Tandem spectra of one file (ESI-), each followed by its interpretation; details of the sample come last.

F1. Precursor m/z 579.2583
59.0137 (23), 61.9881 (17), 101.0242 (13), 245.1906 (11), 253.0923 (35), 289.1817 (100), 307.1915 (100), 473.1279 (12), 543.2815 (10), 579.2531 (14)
Neutral losses: HCl to 543.2815. Low-mass fragments fit 101.0242 C4H5O3-, 59.0137 C2H3O2-. Collision energy 27.5.

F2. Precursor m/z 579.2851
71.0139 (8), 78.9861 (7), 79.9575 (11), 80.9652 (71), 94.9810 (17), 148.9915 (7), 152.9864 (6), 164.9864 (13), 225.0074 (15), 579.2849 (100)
Probably SQMG 18:2, C27H48O11S, as [M-H]-. (p = 0.85). Collision energy 27.5.

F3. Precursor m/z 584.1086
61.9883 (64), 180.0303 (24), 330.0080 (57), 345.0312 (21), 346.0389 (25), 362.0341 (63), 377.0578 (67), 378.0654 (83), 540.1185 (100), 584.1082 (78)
Neutral losses: CO2 to 540.1185. Collision energy 27.5.

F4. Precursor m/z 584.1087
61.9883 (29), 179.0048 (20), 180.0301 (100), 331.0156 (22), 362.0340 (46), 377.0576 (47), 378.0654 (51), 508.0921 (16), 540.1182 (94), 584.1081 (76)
Neutral losses: CO2 to 540.1182. Collision energy 27.5.

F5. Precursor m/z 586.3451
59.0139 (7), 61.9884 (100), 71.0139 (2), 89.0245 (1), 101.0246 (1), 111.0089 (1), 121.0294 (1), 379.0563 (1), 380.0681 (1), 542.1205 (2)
Low-mass fragments fit 59.0139 C2H3O2-. Formula candidates: C26H52NO13- (84% of fragment height); C37H49NO3P- (84% of fragment height). Collision energy 27.5.

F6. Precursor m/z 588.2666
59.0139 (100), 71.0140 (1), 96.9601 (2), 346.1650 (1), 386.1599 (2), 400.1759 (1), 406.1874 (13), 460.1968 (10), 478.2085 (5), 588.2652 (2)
Low-mass fragments fit 59.0139 C2H3O2-. Formula candidates: C27H42NO13- (95% of fragment height). Collision energy 27.5.

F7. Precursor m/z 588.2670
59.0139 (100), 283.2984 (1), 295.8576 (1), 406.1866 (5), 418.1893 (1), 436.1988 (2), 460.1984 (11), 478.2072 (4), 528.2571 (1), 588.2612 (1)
Low-mass fragments fit 59.0139 C2H3O2-. Formula candidates: C27H42NO13- (87% of fragment height). Collision energy 27.5.

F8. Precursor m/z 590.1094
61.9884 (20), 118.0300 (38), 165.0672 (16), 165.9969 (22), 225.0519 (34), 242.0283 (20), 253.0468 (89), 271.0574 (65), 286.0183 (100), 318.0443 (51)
Unknown. Collision energy 27.5.

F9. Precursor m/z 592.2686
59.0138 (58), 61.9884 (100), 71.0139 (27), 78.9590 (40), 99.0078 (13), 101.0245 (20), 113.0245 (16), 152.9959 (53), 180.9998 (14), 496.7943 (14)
Low-mass fragments fit 113.0245 C5H5O3-, 101.0245 C4H5O3-, 71.0139 C3H3O2-, 59.0138 C2H3O2-. Commonly read as 113.0245 (hexuronic acid or hexose fragment), though other structures fit. Collision energy 27.5.

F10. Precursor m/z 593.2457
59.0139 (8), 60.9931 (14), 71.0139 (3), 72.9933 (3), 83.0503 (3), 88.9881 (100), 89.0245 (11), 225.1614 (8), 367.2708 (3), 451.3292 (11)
Low-mass fragments fit 89.0245 C3H5O3-, 59.0139 C2H3O2-. Formula candidates: C27H37N4O11- (88% of fragment height). Collision energy 27.5.

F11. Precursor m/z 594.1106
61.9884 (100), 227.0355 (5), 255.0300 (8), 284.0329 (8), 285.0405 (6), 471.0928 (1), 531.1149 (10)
Formula candidates: C25H24NO16- (100% of fragment height). Collision energy 27.5.

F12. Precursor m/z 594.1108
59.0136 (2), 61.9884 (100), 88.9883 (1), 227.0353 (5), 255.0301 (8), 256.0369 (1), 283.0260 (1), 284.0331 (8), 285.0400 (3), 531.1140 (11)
Formula candidates: C25H24NO16- (100% of fragment height). Collision energy 27.5.

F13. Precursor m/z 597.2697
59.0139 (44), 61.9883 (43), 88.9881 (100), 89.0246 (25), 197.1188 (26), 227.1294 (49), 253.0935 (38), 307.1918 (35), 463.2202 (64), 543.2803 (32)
Low-mass fragments fit 89.0246 C3H5O3-, 59.0139 C2H3O2-. Commonly read as 89.0246 (lactate), though other structures fit. Collision energy 27.5.

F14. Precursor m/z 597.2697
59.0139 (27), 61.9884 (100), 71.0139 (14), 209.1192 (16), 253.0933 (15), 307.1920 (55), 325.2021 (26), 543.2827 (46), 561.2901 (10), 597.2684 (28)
Low-mass fragments fit 71.0139 C3H3O2-, 59.0139 C2H3O2-. Collision energy 27.5.

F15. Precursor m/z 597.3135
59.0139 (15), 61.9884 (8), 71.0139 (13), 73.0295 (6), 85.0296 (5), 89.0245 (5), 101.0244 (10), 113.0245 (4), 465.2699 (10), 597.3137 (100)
Best ion formula, uncertain: C27H49O14-. (p = 0.89). Collision energy 27.5.

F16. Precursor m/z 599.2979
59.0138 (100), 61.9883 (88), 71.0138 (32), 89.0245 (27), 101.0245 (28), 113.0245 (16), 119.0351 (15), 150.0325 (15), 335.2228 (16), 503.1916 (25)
Low-mass fragments fit 113.0245 C5H5O3-, 101.0245 C4H5O3-, 89.0245 C3H5O3-, 71.0138 C3H3O2-, 59.0138 C2H3O2-. Commonly read as 113.0245 (hexuronic acid or hexose fragment), 89.0245 (lactate), though other structures fit. Formula candidates: C32H43N2O9- (88% of fragment height). Collision energy 27.5.

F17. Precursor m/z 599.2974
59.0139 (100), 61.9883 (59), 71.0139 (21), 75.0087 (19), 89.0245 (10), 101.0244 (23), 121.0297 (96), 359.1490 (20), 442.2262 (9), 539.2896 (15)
Best ion formula, uncertain: C32H43N2O9-. (p = 0.61). Collision energy 27.5.

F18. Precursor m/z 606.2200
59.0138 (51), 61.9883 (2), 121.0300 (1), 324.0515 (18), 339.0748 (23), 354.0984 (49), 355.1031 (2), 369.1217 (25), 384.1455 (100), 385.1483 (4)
Low-mass fragments fit 59.0138 C2H3O2-. Formula candidates: C29H36NO13- (94% of fragment height). Top candidate: [M-H]- of C29H37NO13. Collision energy 27.5.

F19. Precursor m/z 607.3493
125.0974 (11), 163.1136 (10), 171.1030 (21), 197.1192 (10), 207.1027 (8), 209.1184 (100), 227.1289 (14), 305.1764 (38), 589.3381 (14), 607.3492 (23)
Neutral losses: H2O to 589.3381. Best ion formula, uncertain: C33H51O10-. (p = 0.88). Collision energy 27.5.

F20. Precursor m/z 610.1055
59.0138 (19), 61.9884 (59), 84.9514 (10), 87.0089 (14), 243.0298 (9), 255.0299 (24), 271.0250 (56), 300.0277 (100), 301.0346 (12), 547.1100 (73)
Low-mass fragments fit 87.0089 C3H3O3-, 59.0138 C2H3O2-. Formula candidates: C25H24NO17- (88% of fragment height). Collision energy 27.5.

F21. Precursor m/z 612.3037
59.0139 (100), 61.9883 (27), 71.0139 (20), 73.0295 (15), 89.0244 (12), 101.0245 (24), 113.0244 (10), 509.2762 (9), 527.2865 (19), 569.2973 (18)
Neutral losses: HNCO to 569.2973. Low-mass fragments fit 101.0245 C4H5O3-, 89.0244 C3H5O3-, 73.0295 C3H5O2-, 71.0139 C3H3O2-, 59.0139 C2H3O2-. Formula candidates: C30H46NO12- (94% of fragment height). Collision energy 27.5.

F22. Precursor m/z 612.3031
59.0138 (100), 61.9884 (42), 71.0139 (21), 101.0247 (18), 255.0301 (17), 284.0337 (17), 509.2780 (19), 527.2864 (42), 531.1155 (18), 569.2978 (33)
Neutral losses: HNCO to 569.2978. Low-mass fragments fit 101.0247 C4H5O3-, 71.0139 C3H3O2-, 59.0138 C2H3O2-. Formula candidates: C30H46NO12- (89% of fragment height); C31H50NO7S2- (89% of fragment height). Collision energy 27.5.

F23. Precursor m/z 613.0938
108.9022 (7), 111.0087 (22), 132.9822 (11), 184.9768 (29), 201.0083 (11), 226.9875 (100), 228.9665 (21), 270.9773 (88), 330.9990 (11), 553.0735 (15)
Reads as inorganic or metal-containing ion. (p = 0.80). Collision energy 27.5.

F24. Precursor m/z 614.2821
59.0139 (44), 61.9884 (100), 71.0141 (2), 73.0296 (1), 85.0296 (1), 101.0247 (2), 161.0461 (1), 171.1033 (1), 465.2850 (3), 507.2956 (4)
Low-mass fragments fit 59.0139 C2H3O2-. Formula candidates: C29H44NO13- (100% of fragment height). Collision energy 27.5.

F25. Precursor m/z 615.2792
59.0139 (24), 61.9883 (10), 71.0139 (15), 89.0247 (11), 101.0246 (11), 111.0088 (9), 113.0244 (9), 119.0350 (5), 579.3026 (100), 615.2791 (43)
Neutral losses: HCl to 579.3026. Best ion formula, uncertain: C27H48ClO13-. (p = 0.65). Collision energy 27.5.
Structure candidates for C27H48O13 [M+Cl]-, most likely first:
  CC(C)C1CCC2(C)C(CCC2(O)COC2OC(CO)C(O)C(O)C2O)C1COC1OC(CO)C(O)C(O)C1O, p=10%
  not listed, p=90%

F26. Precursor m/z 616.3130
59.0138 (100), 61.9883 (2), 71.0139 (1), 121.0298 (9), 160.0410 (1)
Low-mass fragments fit 59.0138 C2H3O2-. Formula candidates: C33H46NO10- (100% of fragment height). Top candidate: [M-H]- of C33H47NO10. Collision energy 27.5.

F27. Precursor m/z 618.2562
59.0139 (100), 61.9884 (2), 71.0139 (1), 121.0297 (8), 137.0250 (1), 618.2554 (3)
Low-mass fragments fit 59.0139 C2H3O2-. Formula candidates: C31H40NO12- (100% of fragment height). Top candidate: [M-H]- of C31H41NO12. Collision energy 27.5.

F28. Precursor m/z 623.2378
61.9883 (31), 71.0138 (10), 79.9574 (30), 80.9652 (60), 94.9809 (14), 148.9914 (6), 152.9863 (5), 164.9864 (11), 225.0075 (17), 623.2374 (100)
Low-mass fragments fit 71.0138 C3H3O2-. Collision energy 27.5.

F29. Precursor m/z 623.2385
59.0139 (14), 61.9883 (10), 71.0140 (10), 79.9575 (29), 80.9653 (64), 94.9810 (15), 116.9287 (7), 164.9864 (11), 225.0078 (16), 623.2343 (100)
Low-mass fragments fit 71.0140 C3H3O2-, 59.0139 C2H3O2-. Collision energy 27.5.

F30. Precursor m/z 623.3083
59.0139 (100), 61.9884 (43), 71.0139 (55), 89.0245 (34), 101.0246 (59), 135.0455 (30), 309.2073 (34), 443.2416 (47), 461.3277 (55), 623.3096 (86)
Low-mass fragments fit 101.0246 C4H5O3-, 89.0245 C3H5O3-, 71.0139 C3H3O2-, 59.0139 C2H3O2-. Commonly read as 89.0245 (lactate), though other structures fit. Formula candidates: C33H43N4O8- (97% of fragment height). Collision energy 27.5.

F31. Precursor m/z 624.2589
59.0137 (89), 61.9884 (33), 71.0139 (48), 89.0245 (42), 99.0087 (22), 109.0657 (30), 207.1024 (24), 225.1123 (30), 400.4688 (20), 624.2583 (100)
Low-mass fragments fit 99.0087 C4H3O3-, 89.0245 C3H5O3-, 71.0139 C3H3O2-, 59.0137 C2H3O2-. Commonly read as 89.0245 (lactate), though other structures fit. Collision energy 27.5.

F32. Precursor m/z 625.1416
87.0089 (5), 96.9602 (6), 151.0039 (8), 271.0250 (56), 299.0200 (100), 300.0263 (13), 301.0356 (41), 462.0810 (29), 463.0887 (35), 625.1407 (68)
Neutral losses: C6H10O5 to 463.0887, C12H20O10 to 301.0356. [M-H]- of C27H30O17; a weak lead is q-Gal-glu, O=c1c(OC2OC(CO)C(O)C(O)C2O)c(-c2ccc(O)c(O)c2)oc2cc(OC3OC(CO)C(O)C(O)C3O)cc(O)c12 or something close to it. Class: Flavonoids. (p = 0.65). Collision energy 27.5.
Structure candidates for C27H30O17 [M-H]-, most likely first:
  q-Gal-glu, O=c1c(OC2OC(CO)C(O)C(O)C2O)c(-c2ccc(O)c(O)c2)oc2cc(OC3OC(CO)C(O)C(O)C3O)cc(O)c12, p=65%
  COC1OC(Oc2cc(O)c3c(=O)c(OC4OC(CO)C(O)C(O)C4O)c(-c4ccc(O)c(O)c4)oc3c2)C(O)C(O)C1O, p=4%
  not listed, p=31%

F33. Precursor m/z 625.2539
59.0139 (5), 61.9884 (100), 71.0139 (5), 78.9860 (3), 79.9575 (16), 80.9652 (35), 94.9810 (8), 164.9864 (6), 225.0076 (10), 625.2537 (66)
Best ion formula, uncertain: C27H45O14S-. Collision energy 27.5.

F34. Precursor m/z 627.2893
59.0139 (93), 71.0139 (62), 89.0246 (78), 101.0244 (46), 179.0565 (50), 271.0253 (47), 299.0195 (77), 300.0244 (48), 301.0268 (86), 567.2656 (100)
Low-mass fragments fit 101.0244 C4H5O3-, 89.0246 C3H5O3-, 71.0139 C3H3O2-, 59.0139 C2H3O2-. Commonly read as 89.0246 (lactate), though other structures fit. Collision energy 27.5.

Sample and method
Source given for the study: Aconitum carmichaelii
Instrument: Q Exactive
Title: Reference metabolome of Aconitum carmichaelii, several tissues, redundant spectra removed
